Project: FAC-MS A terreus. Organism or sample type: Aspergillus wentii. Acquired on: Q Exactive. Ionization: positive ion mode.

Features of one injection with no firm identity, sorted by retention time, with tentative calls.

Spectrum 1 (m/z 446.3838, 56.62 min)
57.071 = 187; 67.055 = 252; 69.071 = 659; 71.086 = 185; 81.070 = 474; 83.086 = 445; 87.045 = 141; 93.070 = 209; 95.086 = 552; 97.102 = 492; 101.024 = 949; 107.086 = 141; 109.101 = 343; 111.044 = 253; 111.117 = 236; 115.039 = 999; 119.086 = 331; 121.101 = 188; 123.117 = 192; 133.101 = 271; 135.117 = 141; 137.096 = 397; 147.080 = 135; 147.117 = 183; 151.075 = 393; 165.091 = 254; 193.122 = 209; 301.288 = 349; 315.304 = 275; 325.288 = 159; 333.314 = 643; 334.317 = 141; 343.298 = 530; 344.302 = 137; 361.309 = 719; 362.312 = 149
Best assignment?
Fragments with one fitting formula: 165.091 C10H13O2+, 151.075 C9H11O2+, 147.117 C11H15+, 137.096 C9H13O+, 135.117 C10H15+, 133.101 C10H13+, 123.117 C9H15+, 121.101 C9H13+, 119.086 C9H11+, 115.039 C5H7O3+, 111.117 C8H15+, 111.044 C6H7O2+, 109.101 C8H13+, 107.086 C8H11+, 101.024 C4H5O3+, 97.102 C7H13+, 95.086 C7H11+.

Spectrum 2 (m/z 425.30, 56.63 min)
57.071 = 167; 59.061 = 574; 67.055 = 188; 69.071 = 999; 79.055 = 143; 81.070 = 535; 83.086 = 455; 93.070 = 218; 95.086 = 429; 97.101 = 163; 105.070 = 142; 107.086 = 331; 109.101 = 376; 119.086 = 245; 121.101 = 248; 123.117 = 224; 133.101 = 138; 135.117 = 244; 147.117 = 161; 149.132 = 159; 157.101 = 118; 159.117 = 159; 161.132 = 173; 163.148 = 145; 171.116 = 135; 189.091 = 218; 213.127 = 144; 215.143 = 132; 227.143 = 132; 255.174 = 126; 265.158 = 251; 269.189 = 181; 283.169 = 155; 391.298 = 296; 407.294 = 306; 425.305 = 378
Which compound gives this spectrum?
Fragments with one fitting formula: 171.116 C13H15+, 163.148 C12H19+, 161.132 C12H17+, 159.117 C12H15+, 157.101 C12H13+, 149.132 C11H17+, 147.117 C11H15+, 135.117 C10H15+, 133.101 C10H13+, 123.117 C9H15+, 121.101 C9H13+, 119.086 C9H11+, 109.101 C8H13+, 107.086 C8H11+, 105.070 C8H9+, 97.101 C7H13+, 95.086 C7H11+, 93.070 C7H9+.

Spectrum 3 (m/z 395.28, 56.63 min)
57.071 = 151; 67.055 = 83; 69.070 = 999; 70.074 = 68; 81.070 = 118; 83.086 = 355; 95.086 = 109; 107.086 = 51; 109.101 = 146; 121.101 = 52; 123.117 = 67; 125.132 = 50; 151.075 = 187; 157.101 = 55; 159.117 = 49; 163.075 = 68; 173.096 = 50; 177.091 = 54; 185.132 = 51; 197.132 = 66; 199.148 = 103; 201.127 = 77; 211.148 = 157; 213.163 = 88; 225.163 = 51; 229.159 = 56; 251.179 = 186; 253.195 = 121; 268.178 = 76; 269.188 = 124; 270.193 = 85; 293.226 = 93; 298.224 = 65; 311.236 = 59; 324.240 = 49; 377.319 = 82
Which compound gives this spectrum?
Fragments with one fitting formula: 157.101 C12H13+, 151.075 C9H11O2+, 125.132 C9H17+, 123.117 C9H15+, 121.101 C9H13+, 109.101 C8H13+, 107.086 C8H11+, 95.086 C7H11+.

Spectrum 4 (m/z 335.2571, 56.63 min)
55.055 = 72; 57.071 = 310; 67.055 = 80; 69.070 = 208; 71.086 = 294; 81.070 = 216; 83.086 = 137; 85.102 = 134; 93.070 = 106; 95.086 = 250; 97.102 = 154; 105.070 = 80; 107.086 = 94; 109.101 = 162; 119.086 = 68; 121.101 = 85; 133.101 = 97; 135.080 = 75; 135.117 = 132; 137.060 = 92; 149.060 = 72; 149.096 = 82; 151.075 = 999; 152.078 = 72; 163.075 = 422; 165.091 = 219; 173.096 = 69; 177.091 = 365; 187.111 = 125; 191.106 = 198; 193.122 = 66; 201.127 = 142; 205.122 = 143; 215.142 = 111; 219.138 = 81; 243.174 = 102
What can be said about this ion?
Fragments with one fitting formula: 165.091 C10H13O2+, 151.075 C9H11O2+, 149.096 C10H13O+, 137.060 C8H9O2+, 135.117 C10H15+, 135.080 C9H11O+, 133.101 C10H13+, 121.101 C9H13+, 119.086 C9H11+, 109.101 C8H13+, 107.086 C8H11+, 105.070 C8H9+, 97.102 C7H13+, 95.086 C7H11+.

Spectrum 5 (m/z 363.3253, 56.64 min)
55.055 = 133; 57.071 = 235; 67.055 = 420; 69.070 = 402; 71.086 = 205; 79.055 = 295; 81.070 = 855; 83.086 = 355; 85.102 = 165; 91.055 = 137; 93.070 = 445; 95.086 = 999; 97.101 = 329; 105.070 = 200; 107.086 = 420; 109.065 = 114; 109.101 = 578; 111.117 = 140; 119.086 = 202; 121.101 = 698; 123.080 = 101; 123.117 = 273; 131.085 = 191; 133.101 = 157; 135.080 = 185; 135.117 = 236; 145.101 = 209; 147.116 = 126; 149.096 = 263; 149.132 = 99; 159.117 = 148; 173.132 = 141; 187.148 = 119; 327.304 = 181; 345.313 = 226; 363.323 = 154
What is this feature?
Fragments with one fitting formula: 159.117 C12H15+, 149.132 C11H17+, 149.096 C10H13O+, 147.116 C11H15+, 145.101 C11H13+, 135.117 C10H15+, 135.080 C9H11O+, 133.101 C10H13+, 131.085 C10H11+, 123.117 C9H15+, 123.080 C8H11O+, 121.101 C9H13+, 119.086 C9H11+, 111.117 C8H15+, 109.101 C8H13+, 109.065 C7H9O+, 107.086 C8H11+, 105.070 C8H9+, 97.101 C7H13+, 95.086 C7H11+, 93.070 C7H9+, 91.055 C7H7+.

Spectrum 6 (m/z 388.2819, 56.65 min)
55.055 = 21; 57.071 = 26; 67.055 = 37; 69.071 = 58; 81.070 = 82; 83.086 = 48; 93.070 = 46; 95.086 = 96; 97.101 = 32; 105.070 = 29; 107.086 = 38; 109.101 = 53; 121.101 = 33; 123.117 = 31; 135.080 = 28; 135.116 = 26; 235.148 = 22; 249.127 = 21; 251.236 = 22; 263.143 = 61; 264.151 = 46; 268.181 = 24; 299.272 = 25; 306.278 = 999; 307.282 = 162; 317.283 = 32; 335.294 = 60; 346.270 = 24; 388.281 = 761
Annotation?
Fragments with one fitting formula: 109.101 C8H13+, 95.086 C7H11+.

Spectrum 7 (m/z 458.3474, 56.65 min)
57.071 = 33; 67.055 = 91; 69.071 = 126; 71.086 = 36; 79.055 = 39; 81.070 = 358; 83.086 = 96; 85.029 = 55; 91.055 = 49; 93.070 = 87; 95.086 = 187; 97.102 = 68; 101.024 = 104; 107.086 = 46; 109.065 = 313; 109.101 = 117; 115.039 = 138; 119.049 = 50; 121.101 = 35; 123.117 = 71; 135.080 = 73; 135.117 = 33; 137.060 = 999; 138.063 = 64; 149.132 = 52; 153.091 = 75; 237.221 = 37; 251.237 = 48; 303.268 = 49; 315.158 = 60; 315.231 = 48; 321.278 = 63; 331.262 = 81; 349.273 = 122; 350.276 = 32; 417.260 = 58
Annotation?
Fragments with one fitting formula: 153.091 C9H13O2+, 149.132 C11H17+, 137.060 C8H9O2+, 135.080 C9H11O+, 123.117 C9H15+, 115.039 C5H7O3+, 109.101 C8H13+, 109.065 C7H9O+, 101.024 C4H5O3+.

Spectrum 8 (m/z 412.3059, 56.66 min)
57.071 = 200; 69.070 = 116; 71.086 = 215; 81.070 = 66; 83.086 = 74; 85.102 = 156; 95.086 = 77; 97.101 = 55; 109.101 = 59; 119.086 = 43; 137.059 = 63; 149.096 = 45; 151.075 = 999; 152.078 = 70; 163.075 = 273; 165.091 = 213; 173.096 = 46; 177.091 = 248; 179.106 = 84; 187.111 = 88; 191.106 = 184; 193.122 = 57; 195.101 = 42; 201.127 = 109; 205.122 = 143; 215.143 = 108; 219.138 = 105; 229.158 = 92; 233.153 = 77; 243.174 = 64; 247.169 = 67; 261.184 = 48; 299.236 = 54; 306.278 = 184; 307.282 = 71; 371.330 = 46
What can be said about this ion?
Fragments with one fitting formula: 165.091 C10H13O2+, 151.075 C9H11O2+, 137.059 C8H9O2+, 109.101 C8H13+, 97.101 C7H13+, 95.086 C7H11+.

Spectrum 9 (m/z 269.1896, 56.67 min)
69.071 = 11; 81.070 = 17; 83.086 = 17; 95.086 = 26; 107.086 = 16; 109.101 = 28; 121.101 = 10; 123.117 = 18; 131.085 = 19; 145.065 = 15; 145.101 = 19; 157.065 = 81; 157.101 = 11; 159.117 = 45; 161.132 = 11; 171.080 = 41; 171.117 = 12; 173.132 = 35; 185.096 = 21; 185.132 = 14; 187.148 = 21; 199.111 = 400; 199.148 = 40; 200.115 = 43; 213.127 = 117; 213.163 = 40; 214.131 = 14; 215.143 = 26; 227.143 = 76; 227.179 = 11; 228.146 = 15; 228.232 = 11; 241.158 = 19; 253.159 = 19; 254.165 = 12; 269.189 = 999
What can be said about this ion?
Fragments with one fitting formula: 173.132 C13H17+, 159.117 C12H15+, 109.101 C8H13+, 95.086 C7H11+.

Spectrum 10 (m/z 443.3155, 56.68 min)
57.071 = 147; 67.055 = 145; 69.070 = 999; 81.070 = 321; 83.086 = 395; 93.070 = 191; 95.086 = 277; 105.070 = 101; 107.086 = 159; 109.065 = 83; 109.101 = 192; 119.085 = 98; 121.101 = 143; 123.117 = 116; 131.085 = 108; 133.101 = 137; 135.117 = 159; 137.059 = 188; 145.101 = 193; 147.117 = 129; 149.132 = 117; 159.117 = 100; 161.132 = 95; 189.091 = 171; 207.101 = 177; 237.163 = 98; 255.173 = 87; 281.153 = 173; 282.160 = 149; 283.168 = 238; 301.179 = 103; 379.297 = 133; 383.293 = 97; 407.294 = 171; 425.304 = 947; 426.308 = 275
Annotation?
Fragments with one fitting formula: 161.132 C12H17+, 159.117 C12H15+, 149.132 C11H17+, 147.117 C11H15+, 145.101 C11H13+, 135.117 C10H15+, 133.101 C10H13+, 131.085 C10H11+, 123.117 C9H15+, 121.101 C9H13+, 119.085 C9H11+, 109.101 C8H13+, 109.065 C7H9O+, 107.086 C8H11+, 105.070 C8H9+, 95.086 C7H11+, 93.070 C7H9+.

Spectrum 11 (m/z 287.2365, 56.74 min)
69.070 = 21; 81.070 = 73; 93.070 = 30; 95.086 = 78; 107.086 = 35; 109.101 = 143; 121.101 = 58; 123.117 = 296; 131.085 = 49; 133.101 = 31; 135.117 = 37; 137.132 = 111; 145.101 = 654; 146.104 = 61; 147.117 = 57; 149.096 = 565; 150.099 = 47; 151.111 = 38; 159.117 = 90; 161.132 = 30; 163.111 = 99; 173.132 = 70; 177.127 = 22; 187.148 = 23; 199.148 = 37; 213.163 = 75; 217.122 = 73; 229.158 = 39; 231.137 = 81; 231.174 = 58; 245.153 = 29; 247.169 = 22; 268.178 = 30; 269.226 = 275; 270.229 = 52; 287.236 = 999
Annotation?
Fragments with one fitting formula: 173.132 C13H17+, 163.111 C11H15O+, 159.117 C12H15+, 151.111 C10H15O+, 149.096 C10H13O+, 147.117 C11H15+, 145.101 C11H13+, 137.132 C10H17+, 135.117 C10H15+, 131.085 C10H11+, 123.117 C9H15+, 121.101 C9H13+, 109.101 C8H13+, 107.086 C8H11+, 95.086 C7H11+.

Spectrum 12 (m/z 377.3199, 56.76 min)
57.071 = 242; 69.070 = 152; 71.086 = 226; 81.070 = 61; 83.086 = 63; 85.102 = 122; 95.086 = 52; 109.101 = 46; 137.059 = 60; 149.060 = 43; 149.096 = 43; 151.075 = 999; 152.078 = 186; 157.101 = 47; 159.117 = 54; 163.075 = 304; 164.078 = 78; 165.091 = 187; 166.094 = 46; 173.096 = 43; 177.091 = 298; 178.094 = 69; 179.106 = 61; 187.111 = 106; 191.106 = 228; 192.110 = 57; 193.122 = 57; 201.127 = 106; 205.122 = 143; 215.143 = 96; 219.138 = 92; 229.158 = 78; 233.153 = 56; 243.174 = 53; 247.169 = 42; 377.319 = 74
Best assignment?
Fragments with one fitting formula: 165.091 C10H13O2+, 159.117 C12H15+, 151.075 C9H11O2+, 95.086 C7H11+.

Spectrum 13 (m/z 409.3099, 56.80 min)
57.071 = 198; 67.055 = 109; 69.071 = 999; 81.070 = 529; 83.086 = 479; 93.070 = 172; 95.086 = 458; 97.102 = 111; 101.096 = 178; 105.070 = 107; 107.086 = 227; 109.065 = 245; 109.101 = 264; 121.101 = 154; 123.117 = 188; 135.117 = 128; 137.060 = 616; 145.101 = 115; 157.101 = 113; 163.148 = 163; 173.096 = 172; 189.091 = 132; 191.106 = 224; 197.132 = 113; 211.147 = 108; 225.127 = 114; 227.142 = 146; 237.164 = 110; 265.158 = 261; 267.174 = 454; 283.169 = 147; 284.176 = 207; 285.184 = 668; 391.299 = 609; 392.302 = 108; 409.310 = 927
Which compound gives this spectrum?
Fragments with one fitting formula: 163.148 C12H19+, 157.101 C12H13+, 145.101 C11H13+, 137.060 C8H9O2+, 135.117 C10H15+, 123.117 C9H15+, 121.101 C9H13+, 109.101 C8H13+, 109.065 C7H9O+, 107.086 C8H11+, 105.070 C8H9+, 101.096 C6H13O+, 97.102 C7H13+, 95.086 C7H11+.

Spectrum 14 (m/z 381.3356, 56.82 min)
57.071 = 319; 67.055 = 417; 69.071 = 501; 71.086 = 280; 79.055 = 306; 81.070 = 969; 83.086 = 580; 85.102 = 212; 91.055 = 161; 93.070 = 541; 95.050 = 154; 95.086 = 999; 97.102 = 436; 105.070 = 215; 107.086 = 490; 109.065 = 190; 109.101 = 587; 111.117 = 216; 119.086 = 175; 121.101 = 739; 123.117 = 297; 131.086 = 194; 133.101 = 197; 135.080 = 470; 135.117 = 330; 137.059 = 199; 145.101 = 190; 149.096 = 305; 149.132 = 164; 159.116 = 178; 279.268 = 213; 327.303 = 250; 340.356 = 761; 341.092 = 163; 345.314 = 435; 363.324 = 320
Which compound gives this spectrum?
Fragments with one fitting formula: 159.116 C12H15+, 149.132 C11H17+, 149.096 C10H13O+, 145.101 C11H13+, 137.059 C8H9O2+, 135.117 C10H15+, 135.080 C9H11O+, 133.101 C10H13+, 131.086 C10H11+, 123.117 C9H15+, 121.101 C9H13+, 119.086 C9H11+, 111.117 C8H15+, 109.101 C8H13+, 109.065 C7H9O+, 107.086 C8H11+, 105.070 C8H9+, 97.102 C7H13+, 95.086 C7H11+, 95.050 C6H7O+, 93.070 C7H9+.

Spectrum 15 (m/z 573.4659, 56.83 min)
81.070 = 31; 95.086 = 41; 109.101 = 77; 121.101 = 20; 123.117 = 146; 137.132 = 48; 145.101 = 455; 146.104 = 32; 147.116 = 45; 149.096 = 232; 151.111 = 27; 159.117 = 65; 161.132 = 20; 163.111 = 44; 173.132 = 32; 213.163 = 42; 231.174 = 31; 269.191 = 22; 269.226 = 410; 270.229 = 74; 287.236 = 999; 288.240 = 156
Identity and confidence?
Possibly a dimer of the ion at 287.236. Fragments with one fitting formula: 159.117 C12H15+, 149.096 C10H13O+, 145.101 C11H13+, 123.117 C9H15+, 109.101 C8H13+.
